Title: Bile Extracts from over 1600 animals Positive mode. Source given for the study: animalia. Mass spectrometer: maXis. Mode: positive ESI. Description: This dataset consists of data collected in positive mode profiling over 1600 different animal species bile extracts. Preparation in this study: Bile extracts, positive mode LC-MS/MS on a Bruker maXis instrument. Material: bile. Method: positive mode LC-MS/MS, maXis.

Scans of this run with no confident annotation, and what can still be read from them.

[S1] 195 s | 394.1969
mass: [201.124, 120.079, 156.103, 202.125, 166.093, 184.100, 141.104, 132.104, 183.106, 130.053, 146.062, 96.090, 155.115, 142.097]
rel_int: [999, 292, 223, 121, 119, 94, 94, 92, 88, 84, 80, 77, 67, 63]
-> Likely formula C19H27N3O6 ([M+H]+, ion C19H28N3O6+). A better scan would help confirm this.

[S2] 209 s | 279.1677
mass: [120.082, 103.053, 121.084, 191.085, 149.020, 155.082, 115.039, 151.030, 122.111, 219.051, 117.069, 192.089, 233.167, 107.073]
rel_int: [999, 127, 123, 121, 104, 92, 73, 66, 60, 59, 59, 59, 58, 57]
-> Likely formula C15H22N2O3 ([M+H]+, ion C15H23N2O3+). Likely class: Carboxylic acids and derivatives.
Possible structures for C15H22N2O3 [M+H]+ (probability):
0.13 H-Phe-Leu-OH, CC(C)CC(NC(=O)C(N)Cc1ccccc1)C(=O)O
0.87 other

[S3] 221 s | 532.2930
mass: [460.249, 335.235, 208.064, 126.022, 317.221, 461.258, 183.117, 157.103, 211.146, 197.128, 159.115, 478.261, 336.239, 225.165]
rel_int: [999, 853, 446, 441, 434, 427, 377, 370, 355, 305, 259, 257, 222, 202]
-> Losses from the precursor: 3 H2O to 478.261. [M+H]+ of C26H45NO8S; a weak lead is CC(CCC(=O)NCCS(=O)(=O)O)C1CCC2C3C(O)CC4C(O)C(O)CCC4(C)C3CC(O)C12C or something close to it. Likely class: Steroids and steroid derivatives.

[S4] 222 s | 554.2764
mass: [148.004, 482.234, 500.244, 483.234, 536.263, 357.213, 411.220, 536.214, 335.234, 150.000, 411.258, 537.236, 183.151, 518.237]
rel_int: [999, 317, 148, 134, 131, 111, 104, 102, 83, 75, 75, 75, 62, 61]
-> Losses from the precursor: H2O to 536.263, 3 H2O to 500.244. Best ion formula, uncertain: C26H45NNaO8S+. Likely class: Steroids and steroid derivatives.

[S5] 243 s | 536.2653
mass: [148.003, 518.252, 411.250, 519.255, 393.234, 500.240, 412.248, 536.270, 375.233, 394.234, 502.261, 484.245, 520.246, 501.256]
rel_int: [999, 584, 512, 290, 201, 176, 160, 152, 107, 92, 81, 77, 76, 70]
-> Losses from the precursor: H2O to 518.252. [M+Na]+ of C26H43NO7S; a weak lead is CC(CCC(=O)NCCS(=O)(=O)O)C1CCC2C3C(O)CC4CC(O)CCC4(C)C3CC(=O)C12C or something close to it. Likely class: Steroids and steroid derivatives.

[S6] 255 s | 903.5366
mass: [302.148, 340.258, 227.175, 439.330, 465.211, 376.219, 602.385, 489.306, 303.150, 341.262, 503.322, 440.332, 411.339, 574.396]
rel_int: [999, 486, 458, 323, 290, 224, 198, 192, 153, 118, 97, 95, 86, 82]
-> Best ion formula, uncertain: C48H71N8O9+.

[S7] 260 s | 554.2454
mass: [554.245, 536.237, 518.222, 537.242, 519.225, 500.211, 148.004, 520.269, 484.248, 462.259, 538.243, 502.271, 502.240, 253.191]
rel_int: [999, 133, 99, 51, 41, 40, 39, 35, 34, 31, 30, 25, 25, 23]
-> Losses from the precursor: H2O to 536.237, 2 H2O to 518.222, 3 H2O to 500.211. Best ion formula, uncertain: C29H36N3O8+. A better scan would help confirm this.

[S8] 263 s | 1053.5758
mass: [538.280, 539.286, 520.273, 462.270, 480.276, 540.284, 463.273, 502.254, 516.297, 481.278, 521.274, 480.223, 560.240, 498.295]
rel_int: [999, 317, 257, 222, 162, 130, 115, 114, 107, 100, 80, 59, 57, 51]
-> The ion is C52H90N2NaO14S2+. Some main peaks are unassigned, so the spectrum may be mixed.

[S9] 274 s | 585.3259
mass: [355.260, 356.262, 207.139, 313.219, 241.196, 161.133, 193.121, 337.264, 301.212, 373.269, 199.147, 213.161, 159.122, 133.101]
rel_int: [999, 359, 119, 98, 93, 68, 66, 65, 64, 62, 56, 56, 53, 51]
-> [M+H]+ of C30H48O11; a weak lead is Cholic acid glucuronide, CC(CCC(=O)O)C1CCC2C3C(O)CC4CC(OC5OC(C(=O)O)C(O)C(O)C5O)CCC4(C)C3CC(O)C12C or something close to it. Likely class: Steroids and steroid derivatives.
Possible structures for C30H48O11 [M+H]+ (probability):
0.10 Cholic acid glucuronide, CC(CCC(=O)O)C1CCC2C3C(O)CC4CC(OC5OC(C(=O)O)C(O)C(O)C5O)CCC4(C)C3CC(O)C12C
0.04 hyocholate 6-O-(beta-glucuronate), CC(CCC(=O)O)C1CCC2C3C(O)C(OC4OC(C(=O)O)C(O)C(O)C4O)C4CC(O)CCC4(C)C3CCC12C
0.86 other

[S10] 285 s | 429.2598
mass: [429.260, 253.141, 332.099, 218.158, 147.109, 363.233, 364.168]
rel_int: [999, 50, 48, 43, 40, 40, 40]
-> The ion is C24H38NaO5+. A better scan would help confirm this.

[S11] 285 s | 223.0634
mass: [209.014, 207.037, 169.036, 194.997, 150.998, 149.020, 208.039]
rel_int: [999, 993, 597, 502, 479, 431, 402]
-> Likely siloxane background ion. A better scan would help confirm this.

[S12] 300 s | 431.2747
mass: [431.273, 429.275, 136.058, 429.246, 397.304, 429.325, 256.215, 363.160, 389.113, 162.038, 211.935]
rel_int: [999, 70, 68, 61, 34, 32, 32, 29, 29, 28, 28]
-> The ion is C24H40NaO5+. A better scan would help confirm this.

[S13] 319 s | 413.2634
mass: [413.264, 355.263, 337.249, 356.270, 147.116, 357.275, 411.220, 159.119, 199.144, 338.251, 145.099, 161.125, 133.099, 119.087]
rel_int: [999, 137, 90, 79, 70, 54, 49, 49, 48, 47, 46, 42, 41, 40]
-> Likely formula C24H38O4 ([M+Na]+, ion C24H38NaO4+). Likely class: Steroids and steroid derivatives.
Possible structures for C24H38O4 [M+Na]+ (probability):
0.23 3a,7k-chenodeoxy-cholic-acid, CC(CCC(=O)O)C1CCC2C3C(=O)CC4CC(O)CCC4(C)C3CCC12C
0.06 7alpha-hydroxy-3-oxo-5beta-cholan-24-oate, CC(CCC(=O)O)C1CCC2C3C(O)CC4CC(=O)CCC4(C)C3CCC12C
0.05 CC(CCC(=O)O)C1CCC2C3CC(=O)C4CC(O)CCC4(C)C3CCC12C
0.04 12-Ketolithocholic acid, CC(CCC(=O)O)C1CCC2C3CCC4CC(O)CCC4(C)C3CC(=O)C12C
0.62 other

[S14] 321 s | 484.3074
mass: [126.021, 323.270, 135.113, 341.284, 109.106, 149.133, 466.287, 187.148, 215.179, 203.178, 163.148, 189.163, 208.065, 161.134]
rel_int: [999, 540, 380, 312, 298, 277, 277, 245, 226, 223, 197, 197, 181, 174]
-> Tentatively Taurolithocholic acid, CC(CCC(=O)NCCS(=O)(=O)O)C1CCC2C3CCC4CC(O)CCC4(C)C3CCC12C (C26H45NO5S, [M+H]+). Likely class: Steroids and steroid derivatives.
Possible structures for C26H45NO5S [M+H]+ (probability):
0.69 Taurolithocholic acid, CC(CCC(=O)NCCS(=O)(=O)O)C1CCC2C3CCC4CC(O)CCC4(C)C3CCC12C
0.05 CC(CCC(=O)NCCS(=O)(=O)O)C1CCC2C3CCC4CC(O)CCC4(C)C3CC(C)C12
0.04 CC1CCC2(C)C(C1)CC(O)C1C3CCC(C(C)CCC(=O)NCCS(=O)(=O)O)C3CCC12
0.22 other

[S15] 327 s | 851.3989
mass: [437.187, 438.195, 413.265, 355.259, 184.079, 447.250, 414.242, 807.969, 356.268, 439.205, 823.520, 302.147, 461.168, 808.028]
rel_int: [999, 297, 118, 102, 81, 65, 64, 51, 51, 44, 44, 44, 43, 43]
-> Best ion formula, uncertain: C48H60NaO12+.
Possible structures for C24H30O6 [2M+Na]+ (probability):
0.30 Eplerenone, COC(=O)C1CC2=CC(=O)CCC2(C)C23OC2CC2(C)C(CCC24CCC(=O)O4)C13
0.70 other

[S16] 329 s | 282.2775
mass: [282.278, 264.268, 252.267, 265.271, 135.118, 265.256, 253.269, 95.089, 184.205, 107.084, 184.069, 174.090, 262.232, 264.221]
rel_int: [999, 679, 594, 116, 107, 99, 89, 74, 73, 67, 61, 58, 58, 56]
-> Losses from the precursor: H2O to 264.268, CH2O to 252.267. The ion is C18H36NO+. A better scan would help confirm this.

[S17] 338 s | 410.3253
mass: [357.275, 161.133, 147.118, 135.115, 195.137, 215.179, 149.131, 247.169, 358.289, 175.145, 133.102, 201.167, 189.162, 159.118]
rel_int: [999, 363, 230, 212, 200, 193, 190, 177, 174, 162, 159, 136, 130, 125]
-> Likely Deoxycholic acid, CC(CCC(=O)O)C1CCC2C3CCC4CC(O)CCC4(C)C3CC(O)C12C or a close isomer (C24H40O4, [M+NH4]+). Likely class: Steroids and steroid derivatives.
Possible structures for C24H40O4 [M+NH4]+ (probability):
0.39 Deoxycholic acid, CC(CCC(=O)O)C1CCC2C3CCC4CC(O)CCC4(C)C3CC(O)C12C
0.08 Hyodeoxycholic acid, CC(CCC(=O)O)C1CCC2C3CC(O)C4CC(O)CCC4(C)C3CCC12C
0.08 ChenoDeoxyCholic acid, CC(CCC(=O)O)C1CCC2C3C(O)CC4CC(O)CCC4(C)C3CCC12C
0.04 CC(CCC(=O)O)C1CCC2C3CCC4CC(O)CCC4(C)C3C(O)CC12C
0.04 11beta,12beta-Dihydroxy-5beta-cholan-24-oic Acid, CC(CCC(=O)O)C1CCC2C3CCC4CCCCC4(C)C3C(O)C(O)C12C
0.37 other

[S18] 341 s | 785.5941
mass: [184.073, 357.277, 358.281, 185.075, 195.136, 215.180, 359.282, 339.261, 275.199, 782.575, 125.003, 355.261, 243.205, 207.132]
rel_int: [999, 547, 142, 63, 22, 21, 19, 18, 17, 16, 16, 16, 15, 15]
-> Formula: undetermined. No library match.

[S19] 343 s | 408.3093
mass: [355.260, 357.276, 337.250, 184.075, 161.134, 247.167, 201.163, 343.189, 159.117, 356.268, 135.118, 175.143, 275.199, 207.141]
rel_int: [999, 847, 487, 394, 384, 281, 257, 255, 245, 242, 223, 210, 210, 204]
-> Fragments with one fitting formula: 159.117 C12H15+. Formula candidates: C24H42NO4+ (score 0.75, explains 67%). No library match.

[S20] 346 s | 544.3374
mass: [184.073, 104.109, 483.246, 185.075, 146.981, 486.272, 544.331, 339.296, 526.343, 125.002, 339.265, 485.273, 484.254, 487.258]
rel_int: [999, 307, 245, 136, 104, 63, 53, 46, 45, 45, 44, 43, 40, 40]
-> Tentatively the lipid LPC 20:4 (C28H50NO7P, [M+H]+).

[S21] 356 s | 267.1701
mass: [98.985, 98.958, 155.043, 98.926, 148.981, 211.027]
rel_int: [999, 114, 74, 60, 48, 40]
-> Tentatively Tributyl phosphate, CCCCOP(=O)(OCCCC)OCCCC (C12H27O4P, [M+H]+). Likely class: Organic phosphoric acids and derivatives.
Possible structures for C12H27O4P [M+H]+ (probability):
0.55 Tributyl phosphate, CCCCOP(=O)(OCCCC)OCCCC
0.45 other

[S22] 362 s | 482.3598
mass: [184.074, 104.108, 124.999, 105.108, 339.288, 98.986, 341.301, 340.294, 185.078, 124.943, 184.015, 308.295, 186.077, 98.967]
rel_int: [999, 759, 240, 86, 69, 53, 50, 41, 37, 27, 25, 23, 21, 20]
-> Probably LPC O-16:0, C24H52NO6P, as [M+H]+.

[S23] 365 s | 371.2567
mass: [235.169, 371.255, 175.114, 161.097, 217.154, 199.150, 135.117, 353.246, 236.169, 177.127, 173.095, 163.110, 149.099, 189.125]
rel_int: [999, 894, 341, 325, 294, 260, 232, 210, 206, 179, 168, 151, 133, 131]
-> Losses from the precursor: H2O to 353.246. [M+H]+ of C24H34O3, probably 3-oxochola-4,6-dien-24-oate, CC(CCC(=O)O)C1CCC2C3C=CC4=CC(=O)CCC4(C)C3CCC12C. Likely class: Steroids and steroid derivatives.
Possible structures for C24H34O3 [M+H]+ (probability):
0.83 3-oxochola-4,6-dien-24-oate, CC(CCC(=O)O)C1CCC2C3C=CC4=CC(=O)CCC4(C)C3CCC12C
0.03 C=CCC1CC2=CC(=O)CCC2(C)C2CCC3(C)C(CC(=O)O)CCC3C12
0.14 other

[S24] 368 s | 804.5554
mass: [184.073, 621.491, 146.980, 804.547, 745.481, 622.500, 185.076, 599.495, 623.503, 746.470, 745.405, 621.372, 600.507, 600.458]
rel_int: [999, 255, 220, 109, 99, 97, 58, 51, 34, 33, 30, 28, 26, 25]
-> Probably PC 38:7, C46H78NO8P, as [M+H]+.

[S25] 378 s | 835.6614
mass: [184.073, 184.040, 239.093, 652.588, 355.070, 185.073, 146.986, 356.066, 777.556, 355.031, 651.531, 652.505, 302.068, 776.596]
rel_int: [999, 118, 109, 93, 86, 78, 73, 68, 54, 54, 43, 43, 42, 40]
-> Best ion formula, uncertain: C49H92N2O6P+.

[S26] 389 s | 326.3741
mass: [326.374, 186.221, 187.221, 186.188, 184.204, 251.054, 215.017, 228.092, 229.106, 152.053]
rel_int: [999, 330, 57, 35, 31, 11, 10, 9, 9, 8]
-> [M]+ of C22H48N; a weak lead is Didecyl-dimethylammonium, CCCCCCCCCC[N+](C)(C)CCCCCCCCCC or something close to it. Likely class: Organonitrogen compounds. A better scan would help confirm this.
Possible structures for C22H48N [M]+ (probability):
0.57 Didecyl-dimethylammonium, CCCCCCCCCC[N+](C)(C)CCCCCCCCCC
0.03 dimethyl-bis(8-methylnonyl)azanium, CC(C)CCCCCCC[N+](C)(C)CCCCCCCC(C)C
0.40 other

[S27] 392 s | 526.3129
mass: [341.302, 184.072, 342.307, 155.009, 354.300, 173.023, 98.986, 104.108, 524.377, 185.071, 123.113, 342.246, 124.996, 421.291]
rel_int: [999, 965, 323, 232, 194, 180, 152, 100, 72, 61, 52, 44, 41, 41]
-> Tentatively the lipid LPS 18:0 (C24H48NO9P, [M+H]+).

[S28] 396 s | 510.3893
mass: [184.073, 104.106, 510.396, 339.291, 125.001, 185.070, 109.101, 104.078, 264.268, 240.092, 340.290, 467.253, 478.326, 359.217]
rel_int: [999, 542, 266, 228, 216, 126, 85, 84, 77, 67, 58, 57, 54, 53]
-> Tentatively the lipid LPC O-18:0 (C26H56NO6P, [M+H]+).

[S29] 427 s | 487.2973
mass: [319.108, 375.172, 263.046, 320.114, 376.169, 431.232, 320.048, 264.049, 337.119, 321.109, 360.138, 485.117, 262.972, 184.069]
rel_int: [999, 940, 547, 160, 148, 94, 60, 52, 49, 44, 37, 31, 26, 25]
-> Tentatively CC(C)(C)c1cc2c(c(C(C)(C)C)c1)OP(=O)(O)Oc1c(cc(C(C)(C)C)cc1C(C)(C)C)C2 (C29H43O4P, [M+H]+). Likely class: Organic phosphoric acids and derivatives.
Possible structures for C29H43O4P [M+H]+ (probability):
0.57 CC(C)(C)c1cc2c(c(C(C)(C)C)c1)OP(=O)(O)Oc1c(cc(C(C)(C)C)cc1C(C)(C)C)C2
0.43 other
